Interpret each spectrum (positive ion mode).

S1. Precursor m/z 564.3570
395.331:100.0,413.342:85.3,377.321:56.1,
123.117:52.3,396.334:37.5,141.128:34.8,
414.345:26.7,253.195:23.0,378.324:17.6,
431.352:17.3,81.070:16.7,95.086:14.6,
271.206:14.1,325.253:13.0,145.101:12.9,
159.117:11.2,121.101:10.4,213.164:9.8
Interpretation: C28H54NO8S+; most likely C28H50O8S as [M+NH4]+. No structure assigned. RT = 259 s

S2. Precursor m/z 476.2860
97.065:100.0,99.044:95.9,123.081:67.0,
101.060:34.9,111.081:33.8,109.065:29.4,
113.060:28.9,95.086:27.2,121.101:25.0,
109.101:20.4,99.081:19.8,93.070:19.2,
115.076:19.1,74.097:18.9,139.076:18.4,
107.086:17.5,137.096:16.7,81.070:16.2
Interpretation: Best ion formula, uncertain: C23H42NO9+. RT = 259 s.
Fragment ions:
  m/z 81.070 C6H9+
  m/z 93.070 C7H9+
  m/z 95.086 C7H11+
  m/z 97.065 C6H9O+
  m/z 99.044 C5H7O2+
  m/z 99.081 C6H11O+
  m/z 101.060 C5H9O2+
  m/z 107.086 C8H11+
  m/z 109.065 C7H9O+
  m/z 109.101 C8H13+
  m/z 111.081 C7H11O+
  m/z 113.060 C6H9O2+
  m/z 115.076 C6H11O2+
  m/z 137.096 C9H13O+
  m/z 139.076 C8H11O2+

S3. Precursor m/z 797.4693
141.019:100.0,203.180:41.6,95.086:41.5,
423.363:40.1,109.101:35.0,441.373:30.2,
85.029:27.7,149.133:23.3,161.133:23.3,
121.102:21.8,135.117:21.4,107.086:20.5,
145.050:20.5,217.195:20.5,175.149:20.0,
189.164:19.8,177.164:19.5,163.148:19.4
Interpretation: [M+H]+ of C42H68O14; a weak lead is Soyasaponin III, CC1(C)CC(O)C2(C)CCC3(C)C(=CCC4C5(C)CCC(OC6OC(C(=O)O)C(O)C(O)C6OC6OC(CO)C(O)C(O)C6O)C(C)(CO)C5CCC43C)C2C1 or something close to it. RT = 261 s.
Ranked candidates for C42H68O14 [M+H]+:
  Soyasaponin III, CC1(C)CC(O)C2(C)CCC3(C)C(=CCC4C5(C)CCC(OC6OC(C(=O)O)C(O)C(O)C6OC6OC(CO)C(O)C(O)C6O)C(C)(CO)C5CCC43C)C2C1 0.29
  none of these 0.71
Fragment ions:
  m/z 85.029 C4H5O2+
  m/z 95.086 C7H11+
  m/z 107.086 C8H11+
  m/z 109.101 C8H13+
  m/z 135.117 C10H15+
  m/z 141.019 C6H5O4+
  m/z 145.050 C6H9O4+
  m/z 149.133 C11H17+
  m/z 161.133 C12H17+
  m/z 163.148 C12H19+
  m/z 175.149 C13H19+
  m/z 177.164 C13H21+
  m/z 189.164 C14H21+
  m/z 203.180 C15H23+
  m/z 217.195 C16H25+
  m/z 423.363 C30H47O+
  m/z 441.373 C30H49O2+

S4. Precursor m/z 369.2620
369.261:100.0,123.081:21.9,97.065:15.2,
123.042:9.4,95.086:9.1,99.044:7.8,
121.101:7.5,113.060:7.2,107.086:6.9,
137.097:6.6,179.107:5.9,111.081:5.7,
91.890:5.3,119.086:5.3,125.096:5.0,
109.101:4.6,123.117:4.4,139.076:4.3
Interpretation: Low-mass fragments fit 137.097 C9H13O+, 125.096 C8H13O+, 123.117 C9H15+, 119.086 C9H11+, 113.060 C6H9O2+, 111.081 C7H11O+, 109.101 C8H13+, 107.086 C8H11+, 99.044 C5H7O2+, 97.065 C6H9O+, 95.086 C7H11+. RT = 261 s

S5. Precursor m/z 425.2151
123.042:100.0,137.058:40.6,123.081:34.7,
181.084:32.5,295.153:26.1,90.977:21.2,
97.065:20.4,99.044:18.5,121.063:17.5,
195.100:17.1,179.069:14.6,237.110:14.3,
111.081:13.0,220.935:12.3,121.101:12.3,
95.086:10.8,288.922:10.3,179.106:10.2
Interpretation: Best ion formula, uncertain: C20H34NaO8+. RT = 262 s.
Fragment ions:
  m/z 95.086 C7H11+
  m/z 97.065 C6H9O+
  m/z 99.044 C5H7O2+
  m/z 111.081 C7H11O+
  m/z 121.063 C6H10NaO+
  m/z 123.042 C5H8NaO2+
  m/z 137.058 C6H10NaO2+
  m/z 179.069 C8H12NaO3+
  m/z 179.106 C9H16NaO2+
  m/z 181.084 C8H14NaO3+
  m/z 195.100 C9H16NaO3+
  m/z 237.110 C11H18NaO4+
  m/z 295.153 C14H24NaO5+

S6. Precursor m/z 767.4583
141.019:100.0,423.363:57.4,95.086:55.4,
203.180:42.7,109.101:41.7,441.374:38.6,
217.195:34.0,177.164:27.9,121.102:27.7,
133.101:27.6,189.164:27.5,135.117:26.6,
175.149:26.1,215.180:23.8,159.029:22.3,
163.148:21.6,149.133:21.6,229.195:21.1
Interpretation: [M+H]+ of C41H66O13; probably Soyasaponin IV, CC1(C)CC(O)C2(C)CCC3(C)C(=CCC4C5(C)CCC(OC6OC(C(=O)O)C(O)C(O)C6OC6OCC(O)C(O)C6O)C(C)(CO)C5CCC43C)C2C1 or a near isomer. Likely class: Prenol lipids. RT = 264 s.
Ranked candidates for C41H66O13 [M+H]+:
  Soyasaponin IV, CC1(C)CC(O)C2(C)CCC3(C)C(=CCC4C5(C)CCC(OC6OC(C(=O)O)C(O)C(O)C6OC6OCC(O)C(O)C6O)C(C)(CO)C5CCC43C)C2C1 0.17
  none of these 0.83
Fragment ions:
  m/z 95.086 C7H11+
  m/z 109.101 C8H13+
  m/z 133.101 C10H13+
  m/z 135.117 C10H15+
  m/z 141.019 C6H5O4+
  m/z 149.133 C11H17+
  m/z 159.029 C6H7O5+
  m/z 163.148 C12H19+
  m/z 175.149 C13H19+
  m/z 177.164 C13H21+
  m/z 189.164 C14H21+
  m/z 203.180 C15H23+
  m/z 215.180 C16H23+
  m/z 217.195 C16H25+
  m/z 229.195 C17H25+
  m/z 423.363 C30H47O+
  m/z 441.374 C30H49O2+

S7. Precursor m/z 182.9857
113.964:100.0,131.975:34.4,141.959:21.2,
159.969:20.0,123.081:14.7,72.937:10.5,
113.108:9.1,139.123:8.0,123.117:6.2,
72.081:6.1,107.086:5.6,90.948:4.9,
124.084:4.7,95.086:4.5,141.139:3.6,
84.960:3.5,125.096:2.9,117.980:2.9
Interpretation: Reads as inorganic or metal-containing ion. RT = 264 s

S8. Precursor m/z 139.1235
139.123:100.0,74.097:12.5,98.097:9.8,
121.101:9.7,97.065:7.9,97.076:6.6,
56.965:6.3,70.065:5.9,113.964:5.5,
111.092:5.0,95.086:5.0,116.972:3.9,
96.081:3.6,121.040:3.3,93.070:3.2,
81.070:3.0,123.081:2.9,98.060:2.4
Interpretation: Best ion formula, uncertain: C8H15N2+. The call may need more than this one scan. RT = 265 s.
Fragment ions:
  m/z 70.065 C4H8N+ (loss of C4H7N)
  m/z 74.097 C4H12N+ (loss of C4H3N)
  m/z 81.070 C6H9+ (loss of C2H6N2)
  m/z 93.070 C7H9+ (loss of CH6N2)
  m/z 95.086 C7H11+ (loss of CH4N2)
  m/z 96.081 C6H10N+ (loss of C2H5N)
  m/z 97.076 C5H9N2+ (loss of C3H6)
  m/z 98.097 C6H12N+ (loss of C2H3N)
  m/z 111.092 C6H11N2+ (loss of C2H4)
  m/z 139.123 precursor

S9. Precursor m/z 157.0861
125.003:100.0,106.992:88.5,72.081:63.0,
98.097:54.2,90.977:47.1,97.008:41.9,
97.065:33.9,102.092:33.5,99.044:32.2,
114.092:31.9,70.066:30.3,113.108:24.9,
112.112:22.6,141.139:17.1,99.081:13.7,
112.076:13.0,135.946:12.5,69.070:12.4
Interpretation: Losses from the precursor: C2H4O2 to 97.065. Low-mass fragments fit 112.076 C6H10NO+, 99.081 C6H11O+, 99.044 C5H7O2+, 97.065 C6H9O+, 69.070 C5H9+. RT = 266 s

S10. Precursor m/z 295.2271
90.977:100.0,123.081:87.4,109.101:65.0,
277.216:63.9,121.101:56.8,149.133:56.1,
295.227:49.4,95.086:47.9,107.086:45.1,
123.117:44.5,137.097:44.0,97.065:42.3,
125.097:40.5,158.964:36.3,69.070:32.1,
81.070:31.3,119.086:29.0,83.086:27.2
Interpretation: The ion is C18H31O3+. RT = 266 s.
Fragment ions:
  m/z 69.070 C5H9+
  m/z 81.070 C6H9+
  m/z 83.086 C6H11+
  m/z 95.086 C7H11+
  m/z 97.065 C6H9O+
  m/z 107.086 C8H11+
  m/z 109.101 C8H13+
  m/z 119.086 C9H11+
  m/z 123.117 C9H15+
  m/z 125.097 C8H13O+
  m/z 137.097 C9H13O+
  m/z 149.133 C11H17+
  m/z 277.216 C18H29O2+ (loss of H2O)
  m/z 295.227 precursor

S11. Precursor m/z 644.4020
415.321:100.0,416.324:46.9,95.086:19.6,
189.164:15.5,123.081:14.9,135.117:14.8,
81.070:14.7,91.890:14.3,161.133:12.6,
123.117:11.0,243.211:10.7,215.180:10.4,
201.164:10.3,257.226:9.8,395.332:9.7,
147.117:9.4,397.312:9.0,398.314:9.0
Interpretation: C33H58NO11+; most likely C33H54O11 as [M+NH4]+. No structure assigned. RT = 267 s.
Fragment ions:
  m/z 81.070 C6H9+
  m/z 95.086 C7H11+
  m/z 123.117 C9H15+
  m/z 135.117 C10H15+
  m/z 147.117 C11H15+
  m/z 161.133 C12H17+
  m/z 189.164 C14H21+
  m/z 201.164 C15H21+
  m/z 215.180 C16H23+
  m/z 243.211 C18H27+
  m/z 257.226 C19H29+
  m/z 415.321 C27H43O3+

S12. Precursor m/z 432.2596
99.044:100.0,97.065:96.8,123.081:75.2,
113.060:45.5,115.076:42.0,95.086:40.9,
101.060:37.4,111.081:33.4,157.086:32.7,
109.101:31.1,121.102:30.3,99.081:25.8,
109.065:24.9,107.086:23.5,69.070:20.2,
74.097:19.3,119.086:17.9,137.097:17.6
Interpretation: C21H38NO8+; most likely C21H34O8 as [M+NH4]+. No structure assigned. RT = 269 s.
Fragment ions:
  m/z 69.070 C5H9+
  m/z 95.086 C7H11+
  m/z 97.065 C6H9O+
  m/z 99.044 C5H7O2+
  m/z 99.081 C6H11O+
  m/z 101.060 C5H9O2+
  m/z 107.086 C8H11+
  m/z 109.065 C7H9O+
  m/z 109.101 C8H13+
  m/z 111.081 C7H11O+
  m/z 113.060 C6H9O2+
  m/z 115.076 C6H11O2+
  m/z 119.086 C9H11+
  m/z 137.097 C9H13O+
  m/z 157.086 C8H13O3+

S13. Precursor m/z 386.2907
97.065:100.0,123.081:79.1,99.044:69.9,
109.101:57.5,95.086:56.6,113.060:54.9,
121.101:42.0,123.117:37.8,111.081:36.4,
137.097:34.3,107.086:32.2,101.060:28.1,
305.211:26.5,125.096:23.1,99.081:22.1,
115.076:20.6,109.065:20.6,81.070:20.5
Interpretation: C21H40NO5+; most likely C21H36O5 as [M+NH4]+. No structure assigned. RT = 271 s.
Ranked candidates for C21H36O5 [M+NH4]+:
  CCC1OC(=O)C(C)C(O)C(C)C(O)C(C)CC(C)C(=O)C(C)=CC1C 0.16
  none of these 0.84
Fragment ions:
  m/z 81.070 C6H9+
  m/z 95.086 C7H11+
  m/z 97.065 C6H9O+
  m/z 99.044 C5H7O2+
  m/z 99.081 C6H11O+
  m/z 101.060 C5H9O2+
  m/z 107.086 C8H11+
  m/z 109.065 C7H9O+
  m/z 109.101 C8H13+
  m/z 111.081 C7H11O+
  m/z 113.060 C6H9O2+
  m/z 115.076 C6H11O2+
  m/z 123.117 C9H15+
  m/z 125.096 C8H13O+
  m/z 137.097 C9H13O+
  m/z 305.211 C19H29O3+ (loss of C2H11NO2)

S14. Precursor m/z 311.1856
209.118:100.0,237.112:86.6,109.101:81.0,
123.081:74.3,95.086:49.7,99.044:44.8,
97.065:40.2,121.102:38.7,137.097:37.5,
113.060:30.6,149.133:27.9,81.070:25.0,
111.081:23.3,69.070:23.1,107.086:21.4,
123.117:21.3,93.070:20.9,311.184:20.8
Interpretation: Best ion formula, uncertain: C17H27O5+. RT = 272 s.
Fragment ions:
  m/z 69.070 C5H9+
  m/z 81.070 C6H9+
  m/z 93.070 C7H9+
  m/z 95.086 C7H11+
  m/z 97.065 C6H9O+
  m/z 99.044 C5H7O2+
  m/z 107.086 C8H11+
  m/z 109.101 C8H13+
  m/z 111.081 C7H11O+
  m/z 113.060 C6H9O2+
  m/z 123.117 C9H15+
  m/z 137.097 C9H13O+
  m/z 149.133 C11H17+
  m/z 209.118 C12H17O3+
  m/z 237.112 C13H17O4+ (loss of C4H10O)
  m/z 311.184 precursor

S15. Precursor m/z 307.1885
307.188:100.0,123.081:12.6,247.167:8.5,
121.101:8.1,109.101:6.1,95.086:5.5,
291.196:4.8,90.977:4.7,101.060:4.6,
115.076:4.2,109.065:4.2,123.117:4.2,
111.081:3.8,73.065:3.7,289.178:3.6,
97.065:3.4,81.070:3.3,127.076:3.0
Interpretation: C16H28NaO4+; most likely C16H28O4 as [M+Na]+. No structure assigned. RT = 272 s.
Fragment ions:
  m/z 73.065 C4H9O+
  m/z 81.070 C6H9+
  m/z 95.086 C7H11+
  m/z 97.065 C6H9O+
  m/z 101.060 C5H9O2+
  m/z 109.065 C7H9O+
  m/z 109.101 C8H13+
  m/z 111.081 C7H11O+
  m/z 115.076 C6H11O2+
  m/z 123.117 C9H15+
  m/z 127.076 C7H11O2+
  m/z 247.167 C14H24NaO2+ (loss of C2H4O2)
  m/z 289.178 C16H26NaO3+ (loss of H2O)
  m/z 307.188 precursor

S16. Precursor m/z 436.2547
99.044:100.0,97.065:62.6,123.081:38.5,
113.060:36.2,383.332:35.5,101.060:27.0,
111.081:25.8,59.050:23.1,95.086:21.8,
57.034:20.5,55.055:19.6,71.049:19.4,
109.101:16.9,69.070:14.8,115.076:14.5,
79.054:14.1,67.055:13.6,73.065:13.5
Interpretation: Best ion formula, uncertain: C20H38NO9+. RT = 272 s.
Ranked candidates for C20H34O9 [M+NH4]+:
  CC1COC(C)(CCC(=O)OCCOCCOC(=O)CCC2(C)OCC(C)O2)O1 0.04
  COC1C=COC(C)C1OC1CC(O)C(OC2CC(OC)C(O)C(C)O2)C(C)O1 0.03
  CCOC(=O)CCC1(C)OCC(OC2COC(C)(CCC(=O)OCC)OC2)CO1 0.03
  none of these 0.90
Fragment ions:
  m/z 55.055 C4H7+
  m/z 57.034 C3H5O+
  m/z 59.050 C3H7O+
  m/z 67.055 C5H7+
  m/z 69.070 C5H9+
  m/z 71.049 C4H7O+
  m/z 73.065 C4H9O+
  m/z 79.054 C6H7+
  m/z 95.086 C7H11+
  m/z 97.065 C6H9O+
  m/z 99.044 C5H7O2+
  m/z 101.060 C5H9O2+
  m/z 109.101 C8H13+
  m/z 111.081 C7H11O+
  m/z 113.060 C6H9O2+
  m/z 115.076 C6H11O2+

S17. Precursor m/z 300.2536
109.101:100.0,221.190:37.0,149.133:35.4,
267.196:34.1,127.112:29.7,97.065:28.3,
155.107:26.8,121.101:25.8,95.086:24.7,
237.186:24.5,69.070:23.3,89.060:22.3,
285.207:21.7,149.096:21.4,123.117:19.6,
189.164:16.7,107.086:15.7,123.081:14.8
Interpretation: C17H34NO3+; most likely C17H30O3 as [M+NH4]+. No structure assigned. RT = 273 s.
Fragment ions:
  m/z 69.070 C5H9+
  m/z 95.086 C7H11+
  m/z 97.065 C6H9O+
  m/z 107.086 C8H11+
  m/z 109.101 C8H13+
  m/z 123.117 C9H15+
  m/z 127.112 C8H15O+
  m/z 149.096 C10H13O+
  m/z 149.133 C11H17+
  m/z 155.107 C9H15O2+
  m/z 189.164 C14H21+
  m/z 221.190 C15H25O+ (loss of C2H9NO2)
  m/z 237.186 C15H25O2+ (loss of C2H9NO)

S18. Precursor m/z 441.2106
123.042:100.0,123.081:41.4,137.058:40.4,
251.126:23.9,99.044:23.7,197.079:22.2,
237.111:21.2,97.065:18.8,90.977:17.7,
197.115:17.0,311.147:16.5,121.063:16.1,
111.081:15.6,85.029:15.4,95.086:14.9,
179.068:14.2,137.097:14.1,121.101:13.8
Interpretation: Best ion formula, uncertain: C20H34NaO9+. RT = 273 s.
Fragment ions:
  m/z 85.029 C4H5O2+
  m/z 95.086 C7H11+
  m/z 97.065 C6H9O+
  m/z 99.044 C5H7O2+
  m/z 111.081 C7H11O+
  m/z 121.063 C6H10NaO+
  m/z 123.042 C5H8NaO2+
  m/z 137.058 C6H10NaO2+
  m/z 137.097 C9H13O+
  m/z 179.068 C8H12NaO3+
  m/z 197.079 C8H14NaO4+
  m/z 197.115 C9H18NaO3+
  m/z 237.111 C11H18NaO4+
  m/z 251.126 C12H20NaO4+
  m/z 311.147 C14H24NaO6+

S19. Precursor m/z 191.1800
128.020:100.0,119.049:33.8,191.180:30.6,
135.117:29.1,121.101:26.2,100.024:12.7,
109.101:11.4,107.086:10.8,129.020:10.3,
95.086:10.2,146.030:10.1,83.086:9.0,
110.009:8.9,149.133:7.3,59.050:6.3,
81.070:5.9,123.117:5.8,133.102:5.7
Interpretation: Best ion formula, uncertain: C14H23+. Much of the strong signal is not assigned to this ion. RT = 273 s

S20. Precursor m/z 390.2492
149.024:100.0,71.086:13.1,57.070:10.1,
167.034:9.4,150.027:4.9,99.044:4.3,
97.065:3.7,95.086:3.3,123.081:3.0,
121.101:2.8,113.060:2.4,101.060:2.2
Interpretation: Best ion formula, uncertain: C19H36NO7+. A better scan would help confirm this. RT = 273 s.
Fragment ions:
  m/z 57.070 C4H9+
  m/z 71.086 C5H11+
  m/z 99.044 C5H7O2+
  m/z 149.024 C8H5O3+
  m/z 167.034 C8H7O4+

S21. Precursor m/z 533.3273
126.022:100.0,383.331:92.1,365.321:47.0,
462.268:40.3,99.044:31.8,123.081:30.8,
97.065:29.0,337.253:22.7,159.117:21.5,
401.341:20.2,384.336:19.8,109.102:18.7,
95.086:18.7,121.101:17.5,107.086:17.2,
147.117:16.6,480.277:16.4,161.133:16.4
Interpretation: [M+NH4]+ of C26H45NO7S; a weak lead is Taurocholic acid, CC(CCC(=O)NCCS(=O)(=O)O)C1CCC2C3C(O)CC4CC(O)CCC4(C)C3CC(O)C12C or something close to it. RT = 273 s.
Fragment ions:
  m/z 95.086 C7H11+
  m/z 97.065 C6H9O+
  m/z 99.044 C5H7O2+
  m/z 107.086 C8H11+
  m/z 109.102 C8H13+
  m/z 126.022 C2H8NO3S+
  m/z 147.117 C11H15+
  m/z 159.117 C12H15+
  m/z 161.133 C12H17+
  m/z 462.268 C26H40NO4S+ (loss of H9NO3)
  m/z 480.277 C26H42NO5S+ (loss of 2 H2O + NH3)

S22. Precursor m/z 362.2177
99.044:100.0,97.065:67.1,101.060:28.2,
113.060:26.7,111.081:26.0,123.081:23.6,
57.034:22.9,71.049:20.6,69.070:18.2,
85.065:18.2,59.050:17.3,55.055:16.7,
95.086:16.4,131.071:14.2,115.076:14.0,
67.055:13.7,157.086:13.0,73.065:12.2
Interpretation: Best ion formula, uncertain: C17H32NO7+. RT = 274 s.
Ranked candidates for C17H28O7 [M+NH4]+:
  Monic acid A, CC(=CC(=O)O)CC1OCC(CC2OC2C(C)C(C)O)C(O)C1O 0.14
  CC=C(C(=O)O)C1OCC(CC2OC2C(C)C(C)O)C(O)C1(C)O 0.03
  C=C(C)C(O)(C1COC(C)(C)O1)C(OC(C)=O)C1COC(C)(C)O1 0.03
  none of these 0.80
Fragment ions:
  m/z 55.055 C4H7+
  m/z 57.034 C3H5O+
  m/z 59.050 C3H7O+
  m/z 67.055 C5H7+
  m/z 69.070 C5H9+
  m/z 71.049 C4H7O+
  m/z 73.065 C4H9O+
  m/z 85.065 C5H9O+
  m/z 95.086 C7H11+
  m/z 97.065 C6H9O+
  m/z 99.044 C5H7O2+
  m/z 101.060 C5H9O2+
  m/z 111.081 C7H11O+
  m/z 113.060 C6H9O2+
  m/z 115.076 C6H11O2+
  m/z 131.071 C6H11O3+
  m/z 157.086 C8H13O3+

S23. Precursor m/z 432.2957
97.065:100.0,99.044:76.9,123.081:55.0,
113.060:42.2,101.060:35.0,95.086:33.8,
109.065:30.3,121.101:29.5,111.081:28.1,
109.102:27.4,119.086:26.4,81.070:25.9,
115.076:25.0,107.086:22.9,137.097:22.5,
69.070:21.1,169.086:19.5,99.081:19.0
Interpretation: C22H42NO7+; most likely C22H38O7 as [M+NH4]+. No structure assigned. RT = 274 s.
Fragment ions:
  m/z 69.070 C5H9+
  m/z 81.070 C6H9+
  m/z 95.086 C7H11+
  m/z 97.065 C6H9O+
  m/z 99.044 C5H7O2+
  m/z 99.081 C6H11O+
  m/z 101.060 C5H9O2+
  m/z 107.086 C8H11+
  m/z 109.065 C7H9O+
  m/z 109.102 C8H13+
  m/z 111.081 C7H11O+
  m/z 113.060 C6H9O2+
  m/z 115.076 C6H11O2+
  m/z 119.086 C9H11+
  m/z 137.097 C9H13O+
  m/z 169.086 C9H13O3+

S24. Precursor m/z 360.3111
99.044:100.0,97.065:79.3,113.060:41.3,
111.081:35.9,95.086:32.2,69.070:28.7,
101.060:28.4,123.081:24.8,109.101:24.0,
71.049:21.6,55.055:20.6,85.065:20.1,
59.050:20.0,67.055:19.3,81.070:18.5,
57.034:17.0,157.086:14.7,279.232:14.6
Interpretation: C20H42NO4+; most likely C20H38O4 as [M+NH4]+. No structure assigned. RT = 275 s.
Fragment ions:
  m/z 55.055 C4H7+
  m/z 57.034 C3H5O+
  m/z 59.050 C3H7O+
  m/z 67.055 C5H7+
  m/z 69.070 C5H9+
  m/z 71.049 C4H7O+
  m/z 81.070 C6H9+
  m/z 85.065 C5H9O+
  m/z 95.086 C7H11+
  m/z 97.065 C6H9O+
  m/z 99.044 C5H7O2+
  m/z 101.060 C5H9O2+
  m/z 109.101 C8H13+
  m/z 111.081 C7H11O+
  m/z 113.060 C6H9O2+
  m/z 157.086 C8H13O3+
  m/z 279.232 C18H31O2+ (loss of C2H11NO2)

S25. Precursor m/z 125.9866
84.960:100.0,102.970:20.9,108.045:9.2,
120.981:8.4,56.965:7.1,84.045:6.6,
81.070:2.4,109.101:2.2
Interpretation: Reads as calcium adduct ion (CaC3H4NO2+). RT = 275 s

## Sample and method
Sample origin: Mus musculus
Instrument: Q Exactive
Study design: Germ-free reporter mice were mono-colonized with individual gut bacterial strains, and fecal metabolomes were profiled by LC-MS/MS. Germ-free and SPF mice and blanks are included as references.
Material: feces
Treatment: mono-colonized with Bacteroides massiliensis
Dataset: Mono-Colonized GF Reporter Mice
